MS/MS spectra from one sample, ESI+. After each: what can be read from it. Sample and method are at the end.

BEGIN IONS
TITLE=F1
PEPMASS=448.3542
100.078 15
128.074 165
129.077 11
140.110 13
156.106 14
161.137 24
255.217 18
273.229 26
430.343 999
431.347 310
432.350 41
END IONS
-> Precursor loses H2O to 430.343. Candidate ion formulas, none certain: C24H51NO4P+ (81% of fragment height). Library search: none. Retention 248 s.

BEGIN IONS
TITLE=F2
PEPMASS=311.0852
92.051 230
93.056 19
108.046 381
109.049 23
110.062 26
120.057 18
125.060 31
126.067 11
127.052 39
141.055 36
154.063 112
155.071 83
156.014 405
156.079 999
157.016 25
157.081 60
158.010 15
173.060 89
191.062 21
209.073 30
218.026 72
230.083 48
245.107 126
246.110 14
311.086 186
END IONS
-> Tentatively Sulfadimethoxine, COc1cc(NS(=O)(=O)c2ccc(N)cc2)nc(OC)n1 (C12H14N4O4S, [M+H]+). Class: Benzene and substituted derivatives. A better scan would help confirm this. Estimated probability 0.69. Retention 231 s.
Ranked candidates for C12H14N4O4S [M+H]+: Sulfadimethoxine, COc1cc(NS(=O)(=O)c2ccc(N)cc2)nc(OC)n1 (0.69) | sulphamoprine, COc1cc(OC)nc(NS(=O)(=O)c2ccc(N)cc2)n1 (0.08) | Sulfadoxine, COc1ncnc(NS(=O)(=O)c2ccc(N)cc2)c1OC (0.04) | not listed (0.19)
Annotated peaks: 92.051: C6H6N+ | 108.046: C6H6NO+ | 155.071: C8H11O3+ | 156.079: C11H10N+ | 218.026: C11H8NO2S+ (CH7N3O2 lost)

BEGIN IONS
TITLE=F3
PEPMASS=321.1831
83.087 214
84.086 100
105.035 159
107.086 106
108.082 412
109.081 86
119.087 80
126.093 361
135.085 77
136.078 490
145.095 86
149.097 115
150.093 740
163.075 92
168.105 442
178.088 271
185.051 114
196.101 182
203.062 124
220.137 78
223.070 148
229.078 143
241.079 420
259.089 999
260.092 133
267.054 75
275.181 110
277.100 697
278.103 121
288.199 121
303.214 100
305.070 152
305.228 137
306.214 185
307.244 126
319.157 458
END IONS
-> Best ion formula, uncertain: C17H25N2O4+. A better scan would help confirm this. Some main peaks are unassigned, so the spectrum may be mixed. Retention 237 s.

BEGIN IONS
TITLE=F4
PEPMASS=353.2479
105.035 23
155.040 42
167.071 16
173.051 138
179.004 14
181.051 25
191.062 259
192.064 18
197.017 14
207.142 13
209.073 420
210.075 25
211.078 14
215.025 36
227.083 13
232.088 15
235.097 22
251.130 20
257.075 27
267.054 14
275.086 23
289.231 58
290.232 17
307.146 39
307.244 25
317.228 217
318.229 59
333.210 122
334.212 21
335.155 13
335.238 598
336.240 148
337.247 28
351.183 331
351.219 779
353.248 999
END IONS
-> Best ion formula, uncertain: C24H33O2+. This spectrum alone may not be enough to confirm it. Some main peaks are unassigned, so the spectrum may be mixed. Retention 230 s.

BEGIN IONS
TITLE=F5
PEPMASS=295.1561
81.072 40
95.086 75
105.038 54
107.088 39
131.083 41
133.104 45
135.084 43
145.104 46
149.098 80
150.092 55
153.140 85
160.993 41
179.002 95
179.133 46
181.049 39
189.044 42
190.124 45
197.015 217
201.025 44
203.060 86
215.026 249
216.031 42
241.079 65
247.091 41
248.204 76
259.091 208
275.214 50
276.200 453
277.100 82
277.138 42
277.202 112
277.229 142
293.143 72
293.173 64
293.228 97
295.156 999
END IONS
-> Best ion formula, uncertain: C16H23O5+. A better scan would help confirm this. Retention 237 s.

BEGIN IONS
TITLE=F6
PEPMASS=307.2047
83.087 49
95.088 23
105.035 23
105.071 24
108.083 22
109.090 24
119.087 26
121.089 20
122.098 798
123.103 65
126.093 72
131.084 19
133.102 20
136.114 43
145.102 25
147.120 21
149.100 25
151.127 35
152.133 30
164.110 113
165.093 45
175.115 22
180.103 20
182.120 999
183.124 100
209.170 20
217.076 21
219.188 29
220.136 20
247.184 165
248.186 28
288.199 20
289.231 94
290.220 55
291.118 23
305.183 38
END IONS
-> Precursor loses C2H4O2 to 247.184. Low-mass fragments fit 122.098 C8H12N+. Formula: undetermined. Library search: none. Retention 261 s.

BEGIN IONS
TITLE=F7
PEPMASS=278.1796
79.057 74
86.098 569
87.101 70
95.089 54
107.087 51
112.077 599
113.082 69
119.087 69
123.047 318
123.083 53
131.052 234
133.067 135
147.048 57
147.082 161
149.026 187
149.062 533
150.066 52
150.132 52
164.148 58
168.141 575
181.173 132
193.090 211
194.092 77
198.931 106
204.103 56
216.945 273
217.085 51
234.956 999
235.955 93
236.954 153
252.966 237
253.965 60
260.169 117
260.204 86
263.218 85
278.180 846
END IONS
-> Precursor loses H2O to 260.169. Low-mass fragments fit 107.087 C8H11+, 86.098 C5H12N+. Commonly read as 86.098 (leucine or isoleucine immonium), though other structures fit. Formula: undetermined. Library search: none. Retention 258 s.

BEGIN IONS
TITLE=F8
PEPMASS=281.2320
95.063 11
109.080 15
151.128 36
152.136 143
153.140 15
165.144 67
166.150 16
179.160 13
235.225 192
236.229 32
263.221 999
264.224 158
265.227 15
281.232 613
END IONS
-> Precursor loses H2O to 263.221, CH2O2 to 235.225. Candidate ion formulas, none certain: C15H29N4O+ (32% of fragment height). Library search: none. Retention 246 s.

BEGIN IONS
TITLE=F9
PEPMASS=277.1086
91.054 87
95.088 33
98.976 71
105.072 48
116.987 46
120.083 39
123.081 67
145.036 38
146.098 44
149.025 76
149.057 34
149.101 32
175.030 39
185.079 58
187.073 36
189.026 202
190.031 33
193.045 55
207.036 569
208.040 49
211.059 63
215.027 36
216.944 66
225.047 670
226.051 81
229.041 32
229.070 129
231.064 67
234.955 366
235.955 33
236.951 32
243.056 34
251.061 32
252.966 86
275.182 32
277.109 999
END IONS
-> Reads as inorganic or metal-containing ion. A better scan would help confirm this. Estimated probability 0.57. Retention 234 s.

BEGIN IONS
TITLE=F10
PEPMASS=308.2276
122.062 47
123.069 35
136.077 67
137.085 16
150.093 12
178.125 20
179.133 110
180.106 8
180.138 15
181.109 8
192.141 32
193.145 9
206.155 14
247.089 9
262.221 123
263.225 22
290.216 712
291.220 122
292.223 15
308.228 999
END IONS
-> Precursor loses H2O to 290.216, CH2O2 to 262.221. Formula: undetermined. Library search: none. Retention 251 s.

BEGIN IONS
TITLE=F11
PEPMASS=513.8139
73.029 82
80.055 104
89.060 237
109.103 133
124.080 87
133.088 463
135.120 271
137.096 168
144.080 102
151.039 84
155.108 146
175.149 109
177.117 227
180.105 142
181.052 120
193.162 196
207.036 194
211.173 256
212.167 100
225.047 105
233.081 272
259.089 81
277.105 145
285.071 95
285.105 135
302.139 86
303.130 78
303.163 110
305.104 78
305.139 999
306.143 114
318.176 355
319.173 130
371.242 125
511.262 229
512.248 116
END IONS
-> Low-mass fragments fit 109.103 C8H13+, 89.060 C4H9O2+, 73.029 C3H5O2+. Commonly read as 89.060 (polyethylene glycol unit), though other structures fit. Formula: undetermined. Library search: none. Retention 235 s.

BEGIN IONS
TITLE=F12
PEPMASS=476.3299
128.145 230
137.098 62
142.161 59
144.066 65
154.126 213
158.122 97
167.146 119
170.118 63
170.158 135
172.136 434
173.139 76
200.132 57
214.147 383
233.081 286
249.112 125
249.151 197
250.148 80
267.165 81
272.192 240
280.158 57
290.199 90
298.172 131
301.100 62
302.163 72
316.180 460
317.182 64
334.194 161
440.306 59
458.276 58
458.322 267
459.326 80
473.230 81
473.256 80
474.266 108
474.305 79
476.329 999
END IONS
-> Precursor loses 2 H2O to 440.306. Low-mass fragments fit 128.145 C8H18N+. Candidate ion formulas, none certain: C28H47NO3P+ (76% of fragment height). The first would be C28H46NO3P as [M+H]+. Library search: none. Retention 250 s.

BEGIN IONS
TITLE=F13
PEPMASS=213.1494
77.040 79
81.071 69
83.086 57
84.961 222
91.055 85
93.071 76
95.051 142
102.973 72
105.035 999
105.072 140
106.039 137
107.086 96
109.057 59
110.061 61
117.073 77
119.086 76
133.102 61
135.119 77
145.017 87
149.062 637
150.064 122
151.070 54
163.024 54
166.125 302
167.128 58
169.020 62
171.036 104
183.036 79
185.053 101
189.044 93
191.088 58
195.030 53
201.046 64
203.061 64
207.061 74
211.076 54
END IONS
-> Best ion formula, uncertain: C12H21O3+. Some main peaks are unassigned, so the spectrum may be mixed. Retention 261 s.

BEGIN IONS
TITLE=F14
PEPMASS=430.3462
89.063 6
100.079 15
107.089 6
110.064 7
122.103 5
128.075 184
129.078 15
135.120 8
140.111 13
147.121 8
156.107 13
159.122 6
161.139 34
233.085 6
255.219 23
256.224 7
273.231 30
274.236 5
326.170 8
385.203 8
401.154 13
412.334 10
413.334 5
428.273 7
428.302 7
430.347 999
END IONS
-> Low-mass fragments fit 161.139 C6H17N4O+. Candidate ion formulas, none certain: C24H49NO3P+ (58% of fragment height). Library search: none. Retention 246 s.

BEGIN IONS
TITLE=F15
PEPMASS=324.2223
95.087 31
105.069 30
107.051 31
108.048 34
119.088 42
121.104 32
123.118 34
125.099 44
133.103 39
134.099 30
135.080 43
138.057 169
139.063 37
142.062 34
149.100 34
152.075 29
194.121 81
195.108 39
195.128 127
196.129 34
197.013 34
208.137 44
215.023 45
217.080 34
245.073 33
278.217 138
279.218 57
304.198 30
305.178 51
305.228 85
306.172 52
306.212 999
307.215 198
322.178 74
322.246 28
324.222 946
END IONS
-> Precursor loses H2O to 306.212, CH2O2 to 278.217. Formula: undetermined. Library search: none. Retention 256 s.

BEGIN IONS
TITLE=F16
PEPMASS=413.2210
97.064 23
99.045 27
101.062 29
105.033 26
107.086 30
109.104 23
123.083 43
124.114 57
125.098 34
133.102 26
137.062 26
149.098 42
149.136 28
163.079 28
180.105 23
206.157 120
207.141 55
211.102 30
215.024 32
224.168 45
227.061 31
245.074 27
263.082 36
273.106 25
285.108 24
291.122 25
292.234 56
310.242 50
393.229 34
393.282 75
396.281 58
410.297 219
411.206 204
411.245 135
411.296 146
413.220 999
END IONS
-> Low-mass fragments fit 107.086 C8H11+. Formula: undetermined. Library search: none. Retention 264 s.

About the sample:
Species: Homo sapiens
Mass spectrometer: impact
Sample: clinical group: healthy; material: feces; method: C18 reverse phase, positive ESI, Bruker Maxis Impact; extract: methanol-water (1:1)
Data set: SEED Grants - - Fecal
Keywords: GNPS, SEED Grants, Metabolomics, Fecal
